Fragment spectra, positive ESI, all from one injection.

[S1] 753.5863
478.3288, 1 | 570.5225, 16 | 580.5377, 1 | 694.5142, 35 (C38H74NNaO6P+) | 751.1994, 1 | 753.5898, 100 (precursor)
Result: Ion C41H83N2NaO6P+, likely [M+Na]+ of C41H83N2O6P; structure open. Class: Sphingolipids. Confidence 0.86. RT = 6.5 min

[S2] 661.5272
264.2691, 15 (C18H34N+) | 280.2657, 8 | 502.4998, 40 (C34H64NO+) | 520.5082, 100 (C34H66NO2+) | 600.4733, 10 (C34H67NO5P+) | 643.5191, 19 (C36H72N2O5P+) | 661.5295, 87 (precursor)
Result: Probably PE-Cer 34:1;O2, C36H73N2O6P, as [M+H]+. Confidence 0.73. RT = 5.9 min

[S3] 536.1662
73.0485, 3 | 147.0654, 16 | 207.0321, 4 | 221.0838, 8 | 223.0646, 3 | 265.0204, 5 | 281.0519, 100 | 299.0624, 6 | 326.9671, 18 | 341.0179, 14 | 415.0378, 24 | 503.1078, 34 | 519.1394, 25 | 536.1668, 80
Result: Reads as siloxane background ion. Confidence 0.95. RT = 6.9 min

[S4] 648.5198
217.1945, 2 | 337.2750, 100 (C21H37O3+) | 613.4849, 68 (C39H65O5+) | 619.1744, 3 | 631.4925, 17 (C39H67O6+) | 631.5245, 5 | 648.5201, 45 (precursor)
Result: Ion formula probably C39H70NO6+. RT = 6.5 min

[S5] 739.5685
125.0002, 5 | 166.0606, 2 | 184.0736, 40 | 184.9679, 2 | 311.2609, 1 | 556.5022, 16 | 581.5513, 1 | 598.4868, 9 | 598.5225, 1 | 623.3792, 1 | 680.4987, 11 (C37H72NNaO6P+) | 703.5806, 2 | 737.2261, 5 | 739.5721, 100 (precursor)
Result: Ion formula probably C40H81N2NaO6P+. This scan alone may not settle the call. Confidence 0.70. RT = 5.8 min

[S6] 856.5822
146.9813, 1 | 513.2433, 1 | 651.5378, 2 | 673.5180, 19 | 797.5082, 21 (C45H75NaO8P+) | 853.8553, 1 | 856.5851, 100 (precursor)
Result: Ion C48H84NNaO8P+, likely [M+Na]+ of C48H84NO8P; structure open. Class: Glycerophospholipids. Confidence 0.88. RT = 6.8 min

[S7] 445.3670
55.0558, 3 | 83.0876, 3 | 95.0910, 5 | 135.1125, 4 | 139.0761, 13 (C8H11O2+) | 147.1183, 2 | 149.1305, 10 | 151.0762, 9 (C9H11O2+) | 163.1442, 6 | 165.0542, 8 (C9H9O3+) | 165.0887, 10 | 175.1497, 7 | 193.0875, 7 | 217.1180, 6 | 287.2025, 2 | 307.3011, 35 (C21H39O+) | 341.0109, 4 | 341.0323, 2 | 417.3677, 3 | 417.3879, 3 | 427.3576, 3 (C29H47O2+) | 428.3642, 27 (C29H48O2+•) | 429.0827, 8 | 445.3669, 100 (precursor)
Result: Composition C29H49O3+; not identified further. This scan alone may not settle the call. Confidence 0.96. RT = 6.8 min.
Possible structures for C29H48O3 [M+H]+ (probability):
CC(=CCC1=C(C)C(=O)C2(C)OC2(C)C1=O)CCCC(C)CCCC(C)CCCC(C)C: 0.07
Cc1c(C)c2c(c(C=O)c1O)CCC(C)(CCCC(C)CCCC(C)CCCC(C)C)O2: 0.03
something else: 0.90

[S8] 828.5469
146.9814, 1 (C2H5NaO4P+) | 184.0735, 2 | 465.2328, 1 | 623.5035, 2 | 645.4865, 12 | 769.4819, 14 (C43H71NaO8P+) | 798.5415, 1 (C45H78NNaO7P+) | 810.5919, 2 | 828.5510, 100 (precursor)
Result: Ion C46H80NNaO8P+, likely [M+Na]+ of C46H80NO8P; structure open. Class: Glycerophospholipids. Confidence 0.87. RT = 5.8 min

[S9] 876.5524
104.1094, 1 | 671.5023, 1 | 682.1863, 1 | 693.4907, 25 (C47H65O4+) | 778.5423, 2 | 779.5668, 1 | 817.4527, 1 | 817.4866, 19 | 826.4543, 1 | 876.5540, 100 (precursor)
Result: Ion C50H80NNaO8P+, likely [M+Na]+ of C50H80NO8P; structure open. Class: Glycerophospholipids. This scan alone may not settle the call. Confidence 0.78. RT = 5.8 min

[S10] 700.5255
81.0792, 2 | 95.0869, 2 | 263.2368, 2 (C18H31O+) | 311.2618, 2 | 313.2729, 16 (C19H37O3+) | 337.2726, 47 (C21H37O3+) | 339.2257, 2 | 364.2647, 21 (C25H34NO+) | 388.2646, 8 | 390.2821, 2 | 436.2703, 2 | 460.2807, 1 | 537.5001, 8 | 559.5078, 16 (C37H67O3+) | 559.5333, 2 | 682.5371, 4 | 700.5299, 100 (precursor)
Result: A weak lead: PE O-34:3, C39H74NO7P, [M+H]+. Confidence 0.55. RT = 6.7 min

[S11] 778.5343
146.9815, 1 (C2H5NaO4P+) | 184.0734, 1 | 573.4864, 2 | 595.4695, 11 | 616.1740, 1 | 719.4622, 14 (C39H69NaO8P+) | 778.5367, 100 (precursor)
Result: Ion formula probably C42H78NNaO8P+. Confidence 0.51. RT = 5.8 min

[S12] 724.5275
203.1789, 2 (C15H23+) | 266.2848, 3 (C18H36N+) | 269.2262, 2 | 279.2678, 2 (C19H35O+) | 361.2742, 49 (C23H37O3+) | 364.2613, 28 (C18H39NO4P+) | 438.2975, 1 | 484.2841, 4 (C25H43NO6P+) | 583.5073, 14 (C39H67O3+) | 706.5142, 2 | 724.5290, 100 (precursor)
Result: A weak lead: PE O-36:5, C41H74NO7P, [M+H]+. Confidence 0.59. RT = 6.7 min

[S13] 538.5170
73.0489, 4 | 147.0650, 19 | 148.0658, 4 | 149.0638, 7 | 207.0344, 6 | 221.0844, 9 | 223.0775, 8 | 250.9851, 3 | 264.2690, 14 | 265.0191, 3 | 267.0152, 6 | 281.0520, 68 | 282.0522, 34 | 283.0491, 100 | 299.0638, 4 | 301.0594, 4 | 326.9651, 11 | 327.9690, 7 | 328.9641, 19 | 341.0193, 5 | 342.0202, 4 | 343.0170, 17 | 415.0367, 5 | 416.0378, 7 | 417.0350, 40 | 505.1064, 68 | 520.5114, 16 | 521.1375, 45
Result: Composition C34H68NO3+; not identified further. Some main peaks are unassigned, so the spectrum may be mixed. RT = 6.9 min

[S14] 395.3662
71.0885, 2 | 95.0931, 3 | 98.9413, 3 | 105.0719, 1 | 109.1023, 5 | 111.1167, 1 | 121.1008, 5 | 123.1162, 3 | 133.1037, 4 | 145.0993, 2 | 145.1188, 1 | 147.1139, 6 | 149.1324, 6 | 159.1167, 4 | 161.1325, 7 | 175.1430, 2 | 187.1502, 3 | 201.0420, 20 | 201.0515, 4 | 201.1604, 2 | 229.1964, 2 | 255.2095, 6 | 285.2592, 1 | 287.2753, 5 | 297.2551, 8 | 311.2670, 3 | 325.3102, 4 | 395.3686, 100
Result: Ion formula probably C29H47+. This scan alone may not settle the call. RT = 6.1 min

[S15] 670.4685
105.0702, 14 (C8H9+) | 223.1024, 5 | 355.0887, 2 | 413.3172, 3 | 413.3295, 3 | 429.3755, 5 (C29H49O2+) | 430.3882, 2 | 529.3586, 4 | 533.3867, 7 | 617.1763, 3 | 635.4353, 5 | 651.4214, 5 | 653.4406, 100 (C40H61O7+) | 653.4877, 2 | 670.4691, 38 (precursor)
Result: [M+NH4]+ of C40H60O7; a weak lead is CCCCCCCCCCCCCCCCCC(=O)OCC(O)C1OC(c2ccc(C)cc2)OC2COC(c3ccc(C)cc3)OC21 or something close to it. Confidence 0.57. RT = 5.7 min.
Possible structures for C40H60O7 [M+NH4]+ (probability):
CCCCCCCCCCCCCCCCCC(=O)OCC(O)C1OC(c2ccc(C)cc2)OC2COC(c3ccc(C)cc3)OC21: 0.57
something else: 0.43

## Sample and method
Source given for the study: Homo sapiens/Rattus norvegicus
Method: QTOF positive mode
Project: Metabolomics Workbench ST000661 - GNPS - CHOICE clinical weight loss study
